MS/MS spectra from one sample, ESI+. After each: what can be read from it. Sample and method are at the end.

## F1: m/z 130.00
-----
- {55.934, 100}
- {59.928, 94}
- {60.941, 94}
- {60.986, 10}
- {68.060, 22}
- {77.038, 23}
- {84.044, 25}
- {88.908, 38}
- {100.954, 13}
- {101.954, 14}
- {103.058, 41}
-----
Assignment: Likely inorganic or metal-containing ion. Eluted at 10.1 min.

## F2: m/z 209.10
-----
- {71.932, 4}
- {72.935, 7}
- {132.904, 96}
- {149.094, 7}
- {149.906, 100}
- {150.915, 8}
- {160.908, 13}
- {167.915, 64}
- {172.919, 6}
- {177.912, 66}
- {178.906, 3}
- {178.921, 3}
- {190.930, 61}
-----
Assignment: Likely inorganic or metal-containing ion. Eluted at 10.1 min.

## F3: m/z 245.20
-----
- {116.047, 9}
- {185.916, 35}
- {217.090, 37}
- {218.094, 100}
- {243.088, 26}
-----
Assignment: Likely inorganic or metal-containing ion. This scan alone may not settle the call. Eluted at 10.1 min.

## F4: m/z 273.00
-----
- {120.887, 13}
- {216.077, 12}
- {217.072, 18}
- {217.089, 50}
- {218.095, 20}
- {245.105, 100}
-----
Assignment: Likely inorganic or metal-containing ion. This scan alone may not settle the call. Eluted at 10.1 min.

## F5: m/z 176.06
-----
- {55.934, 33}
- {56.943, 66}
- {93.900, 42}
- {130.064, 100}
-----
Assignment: Likely inorganic or metal-containing ion. This scan alone may not settle the call. Eluted at 10.1 min.

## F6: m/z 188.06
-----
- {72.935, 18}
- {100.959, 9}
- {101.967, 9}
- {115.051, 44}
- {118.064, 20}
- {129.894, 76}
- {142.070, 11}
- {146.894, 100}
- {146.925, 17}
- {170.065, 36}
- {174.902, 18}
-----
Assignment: Likely inorganic or metal-containing ion. This scan alone may not settle the call. Eluted at 10.1 min.

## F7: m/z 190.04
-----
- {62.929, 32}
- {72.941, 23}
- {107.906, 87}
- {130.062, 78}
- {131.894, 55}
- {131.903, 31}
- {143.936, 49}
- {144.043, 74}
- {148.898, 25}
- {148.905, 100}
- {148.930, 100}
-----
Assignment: Likely inorganic or metal-containing ion. This scan alone may not settle the call. Eluted at 10.1 min.

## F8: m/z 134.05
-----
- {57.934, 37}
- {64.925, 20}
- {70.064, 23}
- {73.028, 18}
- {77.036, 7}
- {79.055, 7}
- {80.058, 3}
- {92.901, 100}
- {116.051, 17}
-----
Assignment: Likely inorganic or metal-containing ion. This scan alone may not settle the call. Eluted at 10.1 min.

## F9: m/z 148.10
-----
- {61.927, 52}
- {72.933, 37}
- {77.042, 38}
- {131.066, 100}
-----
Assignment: Likely inorganic or metal-containing ion. This scan alone may not settle the call. Eluted at 10.1 min.

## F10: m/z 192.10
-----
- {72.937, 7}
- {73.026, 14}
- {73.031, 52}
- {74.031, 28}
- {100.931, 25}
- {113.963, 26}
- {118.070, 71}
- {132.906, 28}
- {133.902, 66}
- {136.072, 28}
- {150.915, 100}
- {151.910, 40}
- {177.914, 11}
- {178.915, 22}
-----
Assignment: Likely inorganic or metal-containing ion. This scan alone may not settle the call. Eluted at 10.1 min.

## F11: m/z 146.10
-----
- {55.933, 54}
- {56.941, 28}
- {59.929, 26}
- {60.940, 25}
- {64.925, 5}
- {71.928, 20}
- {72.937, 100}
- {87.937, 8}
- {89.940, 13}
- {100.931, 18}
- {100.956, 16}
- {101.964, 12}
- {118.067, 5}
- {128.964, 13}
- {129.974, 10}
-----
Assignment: Likely inorganic or metal-containing ion. Eluted at 10.1 min.

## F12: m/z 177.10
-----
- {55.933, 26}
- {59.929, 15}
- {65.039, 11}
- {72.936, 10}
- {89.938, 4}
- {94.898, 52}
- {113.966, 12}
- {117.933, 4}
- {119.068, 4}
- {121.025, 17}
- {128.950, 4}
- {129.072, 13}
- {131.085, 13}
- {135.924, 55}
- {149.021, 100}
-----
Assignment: Likely inorganic or metal-containing ion. This scan alone may not settle the call. Eluted at 10.1 min.

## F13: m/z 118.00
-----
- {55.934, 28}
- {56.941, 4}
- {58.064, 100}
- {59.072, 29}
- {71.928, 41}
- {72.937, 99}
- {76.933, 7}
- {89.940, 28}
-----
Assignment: Likely inorganic or metal-containing ion. Eluted at 10.1 min.

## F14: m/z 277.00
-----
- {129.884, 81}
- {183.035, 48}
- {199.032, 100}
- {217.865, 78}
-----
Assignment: Likely inorganic or metal-containing ion. This scan alone may not settle the call. Eluted at 10.1 min.

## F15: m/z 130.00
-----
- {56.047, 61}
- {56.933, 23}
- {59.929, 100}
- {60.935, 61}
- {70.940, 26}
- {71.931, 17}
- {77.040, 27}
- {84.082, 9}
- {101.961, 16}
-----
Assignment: Likely inorganic or metal-containing ion. This scan alone may not settle the call. Eluted at 10.1 min.

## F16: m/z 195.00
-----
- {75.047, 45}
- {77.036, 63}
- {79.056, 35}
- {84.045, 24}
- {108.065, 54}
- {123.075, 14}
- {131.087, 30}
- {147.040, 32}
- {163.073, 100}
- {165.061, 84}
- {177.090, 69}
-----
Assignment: Unassigned. Eluted at 10.1 min.

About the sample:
Acquired on: ABI Sciex 5600 TripleTOF
Run type: standard
This injection: material: Blood (serum); chromatography: Reversed phase; ACQUITY UPLC BEH C18 (100 x 2.1mm,1.7um)
Study: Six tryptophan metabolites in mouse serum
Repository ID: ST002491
